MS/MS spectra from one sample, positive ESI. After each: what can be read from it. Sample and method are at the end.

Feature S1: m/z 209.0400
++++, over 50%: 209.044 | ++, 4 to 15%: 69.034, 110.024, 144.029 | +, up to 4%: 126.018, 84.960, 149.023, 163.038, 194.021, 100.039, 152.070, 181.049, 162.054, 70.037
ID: Fragments with one fitting formula: 69.034 C4H5O+. tR 458 s.

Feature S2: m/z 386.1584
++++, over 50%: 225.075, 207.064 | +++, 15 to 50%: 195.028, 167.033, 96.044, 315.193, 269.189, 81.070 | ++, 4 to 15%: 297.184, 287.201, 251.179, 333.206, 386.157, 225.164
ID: Likely formula C21H23NO6 ([M+H]+, ion C21H24NO6+). This scan alone may not settle the call. tR 459 s.
Peak formulas, by exact mass: 386.157 = precursor; 251.179 = C19H23+; 225.164 = C17H21+; 225.075 = C11H13O5+; 207.064 = C11H11O4+; 195.028 = C9H7O5+; 167.033 = C8H7O4+; 96.044 = C5H6NO+; 81.070 = C6H9+

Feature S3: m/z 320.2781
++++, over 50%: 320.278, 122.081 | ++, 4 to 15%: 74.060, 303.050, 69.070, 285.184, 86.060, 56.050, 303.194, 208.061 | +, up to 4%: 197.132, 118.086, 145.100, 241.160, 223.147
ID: Ion formula probably C17H38NO4+. tR 462 s.
Peak formulas, by exact mass: 320.278 = precursor; 145.100 = C11H13+; 122.081 = C4H12NO3+; 118.086 = C5H12NO2+; 86.060 = C4H8NO+; 74.060 = C3H8NO+; 69.070 = C5H9+; 56.050 = C3H6N+

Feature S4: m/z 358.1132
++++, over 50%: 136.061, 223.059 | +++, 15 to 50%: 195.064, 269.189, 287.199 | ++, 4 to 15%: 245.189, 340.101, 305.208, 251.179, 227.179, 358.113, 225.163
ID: No annotation. tR 467 s.

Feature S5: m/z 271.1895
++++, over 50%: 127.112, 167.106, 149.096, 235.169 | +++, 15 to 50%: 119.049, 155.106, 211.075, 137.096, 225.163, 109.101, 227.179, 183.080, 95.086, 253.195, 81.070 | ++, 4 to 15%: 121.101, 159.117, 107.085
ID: Likely formula C15H26O4 ([M+H]+, ion C15H27O4+). tR 468 s.
Peak formulas, by exact mass: 235.169 = C15H23O2+ (2 H2O lost); 167.106 = C10H15O2+; 159.117 = C12H15+; 155.106 = C9H15O2+; 149.096 = C10H13O+; 137.096 = C9H13O+; 127.112 = C8H15O+; 121.101 = C9H13+; 119.049 = C8H7O+; 109.101 = C8H13+; 107.085 = C8H11+; 95.086 = C7H11+; 81.070 = C6H9+

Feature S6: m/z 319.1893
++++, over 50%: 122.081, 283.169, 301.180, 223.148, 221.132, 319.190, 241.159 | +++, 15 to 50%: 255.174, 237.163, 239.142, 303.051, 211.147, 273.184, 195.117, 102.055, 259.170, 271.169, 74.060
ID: Ion formula C19H27O4+; adduct and structure open. tR 468 s.
Peak formulas, by exact mass: 319.190 = precursor; 301.180 = C19H25O3+ (H2O lost); 283.169 = C19H23O2+ (2 H2O lost); 273.184 = C18H25O2+ (CH2O2 lost); 271.169 = C18H23O2+ (CH4O2 lost); 259.170 = C17H23O2+ (C2H4O2 lost); 255.174 = C18H23O+ (CH2O2 + H2O lost); 241.159 = C17H21O+ (C2H6O3 lost); 239.142 = C17H19O+ (C2H8O3 lost); 237.163 = C18H21+ (CH6O4 lost); 223.148 = C17H19+ (C2H8O4 lost); 221.132 = C17H17+ (C2H10O4 lost); 211.147 = C16H19+

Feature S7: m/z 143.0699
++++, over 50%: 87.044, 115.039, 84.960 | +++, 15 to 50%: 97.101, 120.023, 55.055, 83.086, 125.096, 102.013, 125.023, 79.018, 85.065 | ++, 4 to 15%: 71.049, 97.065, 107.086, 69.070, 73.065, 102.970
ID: Likely formula C7H10O3 ([M+H]+, ion C7H11O3+). tR 469 s.
Peak formulas, by exact mass: 115.039 = C5H7O3+ (C2H4 lost); 97.065 = C6H9O+ (CH2O2 lost); 87.044 = C4H7O2+ (C3H4O lost); 85.065 = C5H9O+ (C2H2O2 lost); 79.018 = C5H3O+ (C2H8O2 lost); 73.065 = C4H9O+ (C3H2O2 lost); 71.049 = C4H7O+ (C3H4O2 lost); 69.070 = C5H9+ (C2H2O3 lost); 55.055 = C4H7+ (C3H4O3 lost)

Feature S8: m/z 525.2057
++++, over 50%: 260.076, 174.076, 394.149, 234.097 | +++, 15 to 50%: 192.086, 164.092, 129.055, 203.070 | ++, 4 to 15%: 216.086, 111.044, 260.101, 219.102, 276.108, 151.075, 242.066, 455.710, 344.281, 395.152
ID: Candidate ion formulas, none certain: C24H33N2O11+, score 0.23. Fragments with one fitting formula: 129.055 C6H9O3+. tR 470 s.

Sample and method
Organisms in the study include: Bacteria, Fungi
Mass spectrometer: Q Exactive Plus
Material: building material coupon swab
Setting: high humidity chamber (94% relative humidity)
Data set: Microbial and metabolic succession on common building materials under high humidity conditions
Keywords: metabolomics, built environment
Accession: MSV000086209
